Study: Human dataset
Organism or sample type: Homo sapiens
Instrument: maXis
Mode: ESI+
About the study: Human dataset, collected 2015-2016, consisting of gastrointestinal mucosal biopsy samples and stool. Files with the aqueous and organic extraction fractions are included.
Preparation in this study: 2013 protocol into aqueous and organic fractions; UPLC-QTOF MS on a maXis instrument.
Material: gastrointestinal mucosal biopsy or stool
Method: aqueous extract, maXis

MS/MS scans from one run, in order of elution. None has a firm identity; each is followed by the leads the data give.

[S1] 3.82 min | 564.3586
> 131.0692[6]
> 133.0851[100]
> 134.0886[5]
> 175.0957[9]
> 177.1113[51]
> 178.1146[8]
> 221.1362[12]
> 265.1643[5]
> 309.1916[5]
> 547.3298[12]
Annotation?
Likely dodecaethylene glycol, OCCOCCOCCOCCOCCOCCOCCOCCOCCOCCOCCOCCO (C24H50O13, [M+NH4]+). Confidence 0.80.
Candidates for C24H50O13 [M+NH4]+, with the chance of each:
- dodecaethylene glycol, OCCOCCOCCOCCOCCOCCOCCOCCOCCOCCOCCOCCO (80%)
- not listed (20%)
Peak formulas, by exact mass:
- 547.3298: C24H51O13+ (loss of NH3)
- 309.1916: C14H29O7+ from *CCOCCOCCOCCOCCOCCOCCO
- 265.1643: C12H25O6+ from *CCOCCOCCOCCOCCOCCO
- 221.1362: C10H21O5+ from *CCOCCOCCOCCOCCO
- 177.1113: C8H17O4+ from *CCOCCOCCOCCO
- 175.0957: C8H15O4+
- 133.0851: C6H13O3+ from *CCOCCOCCO
- 131.0692: C6H11O3+

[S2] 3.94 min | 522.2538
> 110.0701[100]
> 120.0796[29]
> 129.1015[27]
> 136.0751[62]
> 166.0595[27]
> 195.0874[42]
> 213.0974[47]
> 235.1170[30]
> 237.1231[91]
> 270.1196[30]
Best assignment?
Formula: undetermined. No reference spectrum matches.

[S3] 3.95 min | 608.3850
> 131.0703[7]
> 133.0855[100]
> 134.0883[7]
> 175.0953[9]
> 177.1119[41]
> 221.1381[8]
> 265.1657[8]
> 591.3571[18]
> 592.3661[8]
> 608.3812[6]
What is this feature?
Likely HO-PEG13-OH, OCCOCCOCCOCCOCCOCCOCCOCCOCCOCCOCCOCCOCCO (C26H54O14, [M+NH4]+). Likely class: Organooxygen compounds. Confidence 0.72.
Candidates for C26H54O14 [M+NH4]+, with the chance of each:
- HO-PEG13-OH, OCCOCCOCCOCCOCCOCCOCCOCCOCCOCCOCCOCCOCCO (72%)
- not listed (28%)
Peak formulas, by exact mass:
- 608.3812: C26H58NO14+ precursor
- 591.3571: C26H55O14+ (loss of NH3)
- 265.1657: C12H25O6+ from *CCOCCOCCOCCOCCOCCO
- 221.1381: C10H21O5+ from *CCOCCOCCOCCOCCO
- 177.1119: C8H17O4+ from *CCOCCOCCOCCO
- 175.0953: C8H15O4+
- 133.0855: C6H13O3+ from *CCOCCOCCO
- 131.0703: C6H11O3+

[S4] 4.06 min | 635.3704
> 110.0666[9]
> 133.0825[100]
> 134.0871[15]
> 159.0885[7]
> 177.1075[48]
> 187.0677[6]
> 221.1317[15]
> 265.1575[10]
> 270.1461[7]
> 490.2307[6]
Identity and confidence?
Ion formula probably C35H51N6O3S+. This spectrum alone may not be enough to confirm it. Confidence 0.72.
Candidates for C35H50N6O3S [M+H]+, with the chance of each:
- CC(C)c1nc(CN(C)C(=O)NC(CCN2CCOCC2)C(=O)NC(CCC(N)Cc2ccccc2)Cc2ccccc2)cs1 (47%)
- not listed (53%)

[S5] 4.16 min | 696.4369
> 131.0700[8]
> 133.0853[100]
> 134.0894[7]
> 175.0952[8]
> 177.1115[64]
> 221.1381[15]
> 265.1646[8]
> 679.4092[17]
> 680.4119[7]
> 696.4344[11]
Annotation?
[M+NH4]+ of C30H62O16; best candidate, uncertain: HO-PEG15-OH, OCCOCCOCCOCCOCCOCCOCCOCCOCCOCCOCCOCCOCCOCCOCCO. Confidence 0.70.
Candidates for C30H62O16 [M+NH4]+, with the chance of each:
- HO-PEG15-OH, OCCOCCOCCOCCOCCOCCOCCOCCOCCOCCOCCOCCOCCOCCOCCO (70%)
- not listed (30%)
Peak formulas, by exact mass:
- 696.4344: C30H66NO16+ precursor
- 679.4092: C30H63O16+ (loss of NH3)
- 265.1646: C12H25O6+
- 221.1381: C10H21O5+
- 177.1115: C8H17O4+
- 175.0952: C8H15O4+
- 133.0853: C6H13O3+
- 131.0700: C6H11O3+

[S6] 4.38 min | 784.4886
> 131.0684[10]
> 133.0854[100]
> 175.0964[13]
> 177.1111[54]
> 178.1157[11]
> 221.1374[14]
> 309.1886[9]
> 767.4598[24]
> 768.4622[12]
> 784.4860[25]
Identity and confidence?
Likely HO-PEG17-OH, OCCOCCOCCOCCOCCOCCOCCOCCOCCOCCOCCOCCOCCOCCOCCOCCOCCO (C34H70O18, [M+NH4]+). Likely class: Organooxygen compounds. Confidence 0.75.
Candidates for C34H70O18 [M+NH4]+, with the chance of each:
- HO-PEG17-OH, OCCOCCOCCOCCOCCOCCOCCOCCOCCOCCOCCOCCOCCOCCOCCOCCOCCO (75%)
- not listed (25%)
Peak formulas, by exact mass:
- 784.4860: C34H74NO18+ precursor
- 768.4622: C33H70NO18+ (loss of CH4)
- 767.4598: C34H71O18+ (loss of NH3)
- 309.1886: C14H29O7+ from *CCOCCOCCOCCOCCOCCOCCO
- 221.1374: C10H21O5+ from *CCOCCOCCOCCOCCO
- 177.1111: C8H17O4+ from *CCOCCOCCOCCO
- 175.0964: C8H15O4+
- 133.0854: C6H13O3+ from *CCOCCOCCO

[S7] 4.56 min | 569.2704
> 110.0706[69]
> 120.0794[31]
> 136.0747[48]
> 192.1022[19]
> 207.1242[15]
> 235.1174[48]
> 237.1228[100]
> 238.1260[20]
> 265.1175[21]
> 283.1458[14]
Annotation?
Formula: undetermined. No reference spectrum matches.

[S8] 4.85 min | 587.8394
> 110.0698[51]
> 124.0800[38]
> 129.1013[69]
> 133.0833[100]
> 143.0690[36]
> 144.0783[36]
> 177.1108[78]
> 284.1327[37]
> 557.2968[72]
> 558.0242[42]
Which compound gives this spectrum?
Formula: undetermined. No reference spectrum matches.
